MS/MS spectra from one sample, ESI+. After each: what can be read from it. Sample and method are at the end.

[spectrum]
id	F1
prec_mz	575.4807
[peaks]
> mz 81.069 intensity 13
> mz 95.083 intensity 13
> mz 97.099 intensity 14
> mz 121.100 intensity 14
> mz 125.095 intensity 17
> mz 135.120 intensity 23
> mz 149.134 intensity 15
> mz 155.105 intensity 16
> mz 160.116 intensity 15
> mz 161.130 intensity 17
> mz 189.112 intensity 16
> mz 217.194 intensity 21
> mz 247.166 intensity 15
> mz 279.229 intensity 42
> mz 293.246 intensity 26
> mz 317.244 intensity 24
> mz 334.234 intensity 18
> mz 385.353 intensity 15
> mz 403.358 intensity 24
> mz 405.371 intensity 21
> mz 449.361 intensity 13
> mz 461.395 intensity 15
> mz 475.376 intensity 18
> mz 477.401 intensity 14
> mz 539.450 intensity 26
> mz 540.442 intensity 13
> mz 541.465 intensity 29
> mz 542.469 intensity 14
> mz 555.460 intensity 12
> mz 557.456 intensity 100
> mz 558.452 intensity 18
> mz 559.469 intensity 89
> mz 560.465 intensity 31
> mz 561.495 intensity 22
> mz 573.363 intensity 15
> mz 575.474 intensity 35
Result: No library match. No confident formula. Precursor loses NH3 to 558.452, H2O + NH3 to 540.442. Small ions: 81.069 C6H9+. tR 521 s.

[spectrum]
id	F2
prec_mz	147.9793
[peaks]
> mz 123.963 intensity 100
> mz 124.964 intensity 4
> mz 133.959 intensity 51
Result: Reads as inorganic or metal-containing ion. (p = 0.80). tR 592 s.

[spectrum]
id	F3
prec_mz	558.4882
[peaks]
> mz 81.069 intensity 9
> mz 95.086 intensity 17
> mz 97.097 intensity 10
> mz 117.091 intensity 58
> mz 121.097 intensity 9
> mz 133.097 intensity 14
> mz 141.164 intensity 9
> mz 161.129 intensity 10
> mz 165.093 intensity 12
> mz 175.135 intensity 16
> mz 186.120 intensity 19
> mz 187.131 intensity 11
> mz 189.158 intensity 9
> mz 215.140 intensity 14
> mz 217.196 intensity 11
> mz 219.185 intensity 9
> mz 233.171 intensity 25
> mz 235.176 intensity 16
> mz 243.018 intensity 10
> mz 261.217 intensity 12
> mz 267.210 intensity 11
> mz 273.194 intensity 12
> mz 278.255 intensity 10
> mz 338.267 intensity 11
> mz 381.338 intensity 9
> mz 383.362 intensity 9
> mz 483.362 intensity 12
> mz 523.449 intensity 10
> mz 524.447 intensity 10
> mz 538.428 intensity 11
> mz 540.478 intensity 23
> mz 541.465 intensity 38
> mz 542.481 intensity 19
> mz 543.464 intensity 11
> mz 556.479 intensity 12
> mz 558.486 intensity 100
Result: Ion formula probably C36H64NO3+. tR 527 s.

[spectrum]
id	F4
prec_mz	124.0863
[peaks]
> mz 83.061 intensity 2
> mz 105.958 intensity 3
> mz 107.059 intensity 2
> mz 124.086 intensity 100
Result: Composition C6H10N3+; not identified further. This scan alone may not settle the call. tR 564 s.

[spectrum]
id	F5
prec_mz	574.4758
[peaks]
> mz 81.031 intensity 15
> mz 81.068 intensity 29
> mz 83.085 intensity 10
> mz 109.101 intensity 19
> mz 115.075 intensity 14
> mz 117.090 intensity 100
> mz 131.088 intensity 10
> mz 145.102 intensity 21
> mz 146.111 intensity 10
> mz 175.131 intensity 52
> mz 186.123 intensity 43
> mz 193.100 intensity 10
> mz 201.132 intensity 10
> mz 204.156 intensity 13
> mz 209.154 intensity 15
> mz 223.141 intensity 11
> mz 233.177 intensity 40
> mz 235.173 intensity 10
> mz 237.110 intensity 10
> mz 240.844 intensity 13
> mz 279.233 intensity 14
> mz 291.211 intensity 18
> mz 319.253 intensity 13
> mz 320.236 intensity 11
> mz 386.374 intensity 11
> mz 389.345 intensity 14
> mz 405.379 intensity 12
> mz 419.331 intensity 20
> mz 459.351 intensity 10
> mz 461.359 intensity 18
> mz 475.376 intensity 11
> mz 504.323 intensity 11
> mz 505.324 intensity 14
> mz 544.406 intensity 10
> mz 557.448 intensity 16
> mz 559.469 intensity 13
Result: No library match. No confident formula. Precursor loses NH3 to 557.448. Small ions: 109.101 C8H13+, 83.085 C6H11+. tR 543 s.

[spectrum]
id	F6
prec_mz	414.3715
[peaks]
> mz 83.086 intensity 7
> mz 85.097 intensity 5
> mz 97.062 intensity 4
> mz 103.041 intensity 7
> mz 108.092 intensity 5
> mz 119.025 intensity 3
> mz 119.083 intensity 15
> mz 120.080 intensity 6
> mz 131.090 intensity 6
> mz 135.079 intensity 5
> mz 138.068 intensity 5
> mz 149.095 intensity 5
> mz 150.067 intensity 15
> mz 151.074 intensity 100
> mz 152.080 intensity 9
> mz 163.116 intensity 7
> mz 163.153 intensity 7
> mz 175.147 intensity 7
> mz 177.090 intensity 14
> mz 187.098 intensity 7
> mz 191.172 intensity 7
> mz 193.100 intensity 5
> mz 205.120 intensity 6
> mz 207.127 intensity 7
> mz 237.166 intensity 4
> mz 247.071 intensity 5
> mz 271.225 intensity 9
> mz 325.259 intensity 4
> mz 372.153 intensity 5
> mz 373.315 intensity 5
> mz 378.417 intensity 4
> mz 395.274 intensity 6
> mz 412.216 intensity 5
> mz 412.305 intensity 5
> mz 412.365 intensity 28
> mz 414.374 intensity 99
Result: Ion formula probably C28H48NO+. Another ion of the same compound would help confirm this. Much of the strong signal is not assigned to this ion. tR 563 s.

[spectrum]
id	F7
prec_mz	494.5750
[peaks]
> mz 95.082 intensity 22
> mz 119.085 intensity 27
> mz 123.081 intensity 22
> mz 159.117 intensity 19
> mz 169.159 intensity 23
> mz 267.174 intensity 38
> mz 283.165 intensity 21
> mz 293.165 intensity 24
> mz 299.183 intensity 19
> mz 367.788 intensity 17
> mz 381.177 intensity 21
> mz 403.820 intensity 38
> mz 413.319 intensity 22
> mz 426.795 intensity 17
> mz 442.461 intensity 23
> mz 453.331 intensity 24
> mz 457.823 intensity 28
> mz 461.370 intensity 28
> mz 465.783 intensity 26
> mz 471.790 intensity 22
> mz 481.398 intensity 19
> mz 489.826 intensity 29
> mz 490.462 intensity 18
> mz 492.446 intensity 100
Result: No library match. No confident formula. Small ions: 159.117 C12H15+, 123.081 C8H11O+, 119.085 C9H11+. tR 606 s.

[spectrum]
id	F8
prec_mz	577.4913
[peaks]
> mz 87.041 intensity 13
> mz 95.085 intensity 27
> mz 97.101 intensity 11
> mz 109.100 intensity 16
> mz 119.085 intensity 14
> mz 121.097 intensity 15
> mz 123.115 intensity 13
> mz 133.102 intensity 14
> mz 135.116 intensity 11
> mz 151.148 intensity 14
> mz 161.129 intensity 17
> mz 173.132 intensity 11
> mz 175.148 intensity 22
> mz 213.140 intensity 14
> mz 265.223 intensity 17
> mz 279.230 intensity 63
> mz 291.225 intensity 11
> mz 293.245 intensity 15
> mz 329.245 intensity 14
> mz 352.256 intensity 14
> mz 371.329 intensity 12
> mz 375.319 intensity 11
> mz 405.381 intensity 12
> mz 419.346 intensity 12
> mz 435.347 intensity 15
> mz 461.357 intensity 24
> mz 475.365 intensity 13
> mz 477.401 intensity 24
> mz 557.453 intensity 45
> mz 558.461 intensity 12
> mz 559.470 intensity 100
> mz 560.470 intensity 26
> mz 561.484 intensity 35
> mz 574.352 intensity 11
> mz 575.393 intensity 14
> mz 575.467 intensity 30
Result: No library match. No confident formula. Small ions: 173.132 C13H17+, 151.148 C11H19+, 135.116 C10H15+, 133.102 C10H13+, 121.097 C4H13N2O2+, 119.085 C9H11+, 97.101 C7H13+, 95.085 C7H11+. tR 526 s.

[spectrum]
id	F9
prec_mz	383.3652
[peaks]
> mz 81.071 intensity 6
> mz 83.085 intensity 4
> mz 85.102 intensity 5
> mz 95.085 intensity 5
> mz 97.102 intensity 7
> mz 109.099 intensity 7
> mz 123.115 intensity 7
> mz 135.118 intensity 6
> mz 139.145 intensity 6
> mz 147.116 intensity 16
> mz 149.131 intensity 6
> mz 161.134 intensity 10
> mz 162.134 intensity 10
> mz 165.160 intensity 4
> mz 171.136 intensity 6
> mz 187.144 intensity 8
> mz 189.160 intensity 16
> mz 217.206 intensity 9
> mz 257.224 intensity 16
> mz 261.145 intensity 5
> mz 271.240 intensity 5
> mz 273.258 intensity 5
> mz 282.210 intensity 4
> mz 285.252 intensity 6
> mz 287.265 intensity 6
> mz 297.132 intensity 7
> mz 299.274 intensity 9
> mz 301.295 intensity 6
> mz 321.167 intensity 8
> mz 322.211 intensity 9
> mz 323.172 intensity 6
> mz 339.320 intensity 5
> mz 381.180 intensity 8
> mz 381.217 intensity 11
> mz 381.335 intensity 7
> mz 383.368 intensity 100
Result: Ion formula probably C28H47+. This scan alone may not settle the call. tR 595 s.

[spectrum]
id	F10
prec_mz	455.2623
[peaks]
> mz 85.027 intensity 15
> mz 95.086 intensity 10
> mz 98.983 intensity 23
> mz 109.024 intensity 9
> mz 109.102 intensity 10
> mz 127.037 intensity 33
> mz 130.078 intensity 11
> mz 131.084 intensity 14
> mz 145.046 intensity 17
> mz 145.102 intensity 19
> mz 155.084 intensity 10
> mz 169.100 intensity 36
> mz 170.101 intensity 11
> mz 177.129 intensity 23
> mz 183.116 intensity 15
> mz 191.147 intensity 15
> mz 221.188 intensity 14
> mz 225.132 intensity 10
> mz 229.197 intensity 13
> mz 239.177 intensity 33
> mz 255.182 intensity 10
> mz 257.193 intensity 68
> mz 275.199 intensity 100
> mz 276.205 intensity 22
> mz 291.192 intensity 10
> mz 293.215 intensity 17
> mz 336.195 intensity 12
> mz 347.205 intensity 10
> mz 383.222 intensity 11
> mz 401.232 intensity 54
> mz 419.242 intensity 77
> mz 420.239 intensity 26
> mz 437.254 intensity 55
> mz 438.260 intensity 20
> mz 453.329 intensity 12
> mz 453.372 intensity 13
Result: Ion formula probably C24H39O8+. (p = 0.82). tR 533 s.
Peak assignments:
- 95.086 = C7H11+
- 109.102 = C8H13+
- 130.078 = C10H10+•
- 169.100 = C13H13+
- 183.116 = C14H15+
- 221.188 = C15H25O+
- 225.132 = C9H21O6+
- 275.199 = C18H27O2+ (loss of C6H12O6)
- 336.195 = C19H28O5+•
- 347.205 = C17H31O7+ (loss of C7H8O)
- 383.222 = C24H31O4+ (loss of H8O4)
- 401.232 = C24H33O5+ (loss of 3 H2O)
- 419.242 = C24H35O6+ (loss of 2 H2O)
- 437.254 = C24H37O7+ (loss of H2O)
- 438.260 = C24H38O7+•

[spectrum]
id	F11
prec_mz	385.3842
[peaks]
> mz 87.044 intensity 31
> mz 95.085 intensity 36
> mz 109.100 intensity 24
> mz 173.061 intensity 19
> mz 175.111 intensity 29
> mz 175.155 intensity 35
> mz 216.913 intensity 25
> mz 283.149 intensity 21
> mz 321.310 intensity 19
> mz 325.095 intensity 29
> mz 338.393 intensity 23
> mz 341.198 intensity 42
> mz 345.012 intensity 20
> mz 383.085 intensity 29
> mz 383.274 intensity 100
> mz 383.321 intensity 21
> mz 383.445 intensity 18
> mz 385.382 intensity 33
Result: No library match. No confident formula. Small ions: 95.085 C7H11+, 87.044 C4H7O2+. tR 611 s.

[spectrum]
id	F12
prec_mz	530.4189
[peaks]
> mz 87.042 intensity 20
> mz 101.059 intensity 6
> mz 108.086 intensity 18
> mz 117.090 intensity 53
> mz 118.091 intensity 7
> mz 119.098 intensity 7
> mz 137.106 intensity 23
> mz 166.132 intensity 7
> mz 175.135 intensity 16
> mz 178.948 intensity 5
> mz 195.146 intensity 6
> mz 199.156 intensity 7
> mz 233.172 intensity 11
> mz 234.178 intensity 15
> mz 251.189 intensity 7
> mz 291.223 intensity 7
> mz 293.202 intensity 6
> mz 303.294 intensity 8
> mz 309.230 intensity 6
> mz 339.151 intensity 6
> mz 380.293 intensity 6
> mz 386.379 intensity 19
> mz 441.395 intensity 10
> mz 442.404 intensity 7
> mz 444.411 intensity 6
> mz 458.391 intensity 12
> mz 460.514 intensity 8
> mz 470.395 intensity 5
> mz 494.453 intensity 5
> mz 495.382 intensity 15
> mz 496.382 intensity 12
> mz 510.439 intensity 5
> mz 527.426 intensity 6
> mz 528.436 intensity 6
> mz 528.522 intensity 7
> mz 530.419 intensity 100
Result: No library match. No confident formula. Precursor loses H2O + NH3 to 495.382. tR 520 s.

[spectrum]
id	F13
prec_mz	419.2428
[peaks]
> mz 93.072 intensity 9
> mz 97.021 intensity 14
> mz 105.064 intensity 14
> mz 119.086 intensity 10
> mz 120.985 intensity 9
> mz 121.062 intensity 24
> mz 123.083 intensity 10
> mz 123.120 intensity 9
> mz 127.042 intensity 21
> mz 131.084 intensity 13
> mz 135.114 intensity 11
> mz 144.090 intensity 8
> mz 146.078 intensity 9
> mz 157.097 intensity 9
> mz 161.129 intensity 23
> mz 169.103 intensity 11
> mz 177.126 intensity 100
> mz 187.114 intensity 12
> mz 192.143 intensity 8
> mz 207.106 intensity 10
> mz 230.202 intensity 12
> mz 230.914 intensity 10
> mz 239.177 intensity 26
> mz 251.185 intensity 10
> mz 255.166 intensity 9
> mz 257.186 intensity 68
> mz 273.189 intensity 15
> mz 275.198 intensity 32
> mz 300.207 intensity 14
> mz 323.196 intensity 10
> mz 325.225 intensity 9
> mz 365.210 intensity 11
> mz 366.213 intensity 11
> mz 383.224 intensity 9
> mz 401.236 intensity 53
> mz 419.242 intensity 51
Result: Ion formula probably C24H35O6+. May be an in-source fragment. tR 532 s.

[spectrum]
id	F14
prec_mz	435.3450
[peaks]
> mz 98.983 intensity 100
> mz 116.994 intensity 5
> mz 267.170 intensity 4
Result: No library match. Formula candidates: C25H48NaO4+ (score 0.08, explains 61%). tR 586 s.

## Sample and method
Species: Homo sapiens
Acquired on: maXis
Study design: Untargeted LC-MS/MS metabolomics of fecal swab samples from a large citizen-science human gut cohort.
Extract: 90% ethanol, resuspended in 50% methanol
Clinical group: unhealthy (not otherwise specified)
Material: feces
Dataset: AmericanGut3K dataset
